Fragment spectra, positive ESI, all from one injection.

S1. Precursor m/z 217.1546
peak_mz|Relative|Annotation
144.0807|100.00|
72.0808|97.95|C4H10N+
70.0652|97.80|C4H8N+
86.0964|14.04|C5H12N+
55.0546|9.37|C4H7+
84.0444|9.12|C4H6NO+
74.0600|8.06|C3H8NO+
116.0706|5.78|C5H10NO2+
217.1535|4.91|C10H21N2O3+ (precursor)
56.0498|4.83|C3H6N+
-> Likely formula C10H20N2O3 ([M+H]+, ion C10H21N2O3+). Class: Carboxylic acids and derivatives. It comes off at 125 s.

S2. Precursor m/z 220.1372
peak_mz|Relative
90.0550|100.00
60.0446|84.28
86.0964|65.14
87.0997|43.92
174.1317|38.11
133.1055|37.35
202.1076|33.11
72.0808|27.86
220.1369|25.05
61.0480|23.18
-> [M+H]+ of C9H18N2O4; a weak lead is Leu-Ser, CC(C)CC(N)C(=O)NC(CO)C(=O)O or something close to it. Class: Carboxylic acids and derivatives. The selected precursor is its M+1 isotope peak. It comes off at 55 s.

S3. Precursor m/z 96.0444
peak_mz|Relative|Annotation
96.0444|100.00|C5H6NO+ (precursor)
68.0496|14.56|C4H6N+
56.9651|6.04|
75.0097|3.66|
84.0150|2.45|
78.0338|1.55|C5H4N+
81.0573|1.26|
68.0132|0.87|C3H2NO+
66.0046|0.85|
79.0543|0.81|
-> Likely formula C5H5NO ([M+H]+, ion C5H6NO+). It comes off at 90 s.
Chance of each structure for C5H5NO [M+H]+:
3-hydroxypyridine, Oc1cccnc1: 30%
4-Pyridinol, O=c1cc[nH]cc1: 6%
1H-Pyrrole-2-carbaldehyde, O=Cc1ccc[nH]1: 5%
not listed: 59%

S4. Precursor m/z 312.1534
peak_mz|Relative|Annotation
312.1530|100.00|C12H23N3NaO5+ (precursor)
110.0713|36.82|C5H8N3+
70.0652|24.11|C4H8N+
142.0476|16.24|C4H9NNaO3+
156.0768|14.18|C6H10N3O2+
276.0896|12.76|
72.0809|11.32|C4H10N+
136.0757|10.52|C8H10NO+
86.0965|10.50|C5H12N+
137.0791|10.05|
-> Likely formula C12H23N3O5 ([M+Na]+, ion C12H23N3NaO5+). This ion alone may not settle the call. It comes off at 29 s.

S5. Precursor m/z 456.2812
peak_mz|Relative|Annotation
70.0652|100.00|C4H8N+
86.0964|47.78|C5H12N+
72.0808|31.03|C4H10N+
215.1389|27.73|C10H19N2O3+
229.1546|25.83|C11H21N2O3+
84.0444|10.56|C4H6NO+
230.1133|7.37|C9H16N3O4+
110.0712|7.34|C5H8N3+
116.0706|7.32|C5H10NO2+
242.1497|6.55|C11H20N3O3+
-> Ion formula probably C21H38N5O6+. It comes off at 135 s.

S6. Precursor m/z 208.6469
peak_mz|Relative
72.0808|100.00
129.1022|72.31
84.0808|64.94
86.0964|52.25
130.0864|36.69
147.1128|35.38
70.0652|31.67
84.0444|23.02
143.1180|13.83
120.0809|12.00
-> Formula: undetermined. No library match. It comes off at 50 s.

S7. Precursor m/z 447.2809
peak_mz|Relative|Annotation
86.0964|100.00|C5H12N+
70.0652|23.25|C4H8N+
72.0808|14.45|C4H10N+
233.1493|11.69|C10H21N2O4+
187.1440|10.83|C9H19N2O2+
84.0807|10.61|C5H10N+
215.1390|10.36|C10H19N2O3+
310.2122|6.84|C16H28N3O3+
74.0600|5.97|C3H8NO+
197.1284|5.89|C10H17N2O2+
-> Likely formula C20H38N4O7 ([M+H]+, ion C20H39N4O7+). It comes off at 136 s.

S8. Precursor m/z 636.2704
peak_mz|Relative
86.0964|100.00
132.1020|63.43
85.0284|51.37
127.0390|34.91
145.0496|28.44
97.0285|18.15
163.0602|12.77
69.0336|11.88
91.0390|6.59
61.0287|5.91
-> Ranked ion formulas (unconfirmed): C24H46NO18+, score 0.78; C28H48NO11P2+, score 0.17. Under C24H46NO18+: assigned ions: 163.0602 C6H11O5+, 145.0496 C6H9O4+, 132.1020 C6H14NO2+, 127.0390 C6H7O3+, 97.0285 C5H5O2+, 91.0390 C3H7O3+, 86.0964 C5H12N+, 85.0284 C4H5O2+, 69.0336 C4H5O+, 61.0287 C2H5O2+. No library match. It comes off at 23 s.

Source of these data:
Source: Mus musculus
MS platform: Q Exactive
Material: small intestine contents
Treatment: uninfected control
Time: 12 days post infection
Method: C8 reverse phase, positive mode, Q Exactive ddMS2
Study: Mice GIMap Small-Intestine Positive
Repository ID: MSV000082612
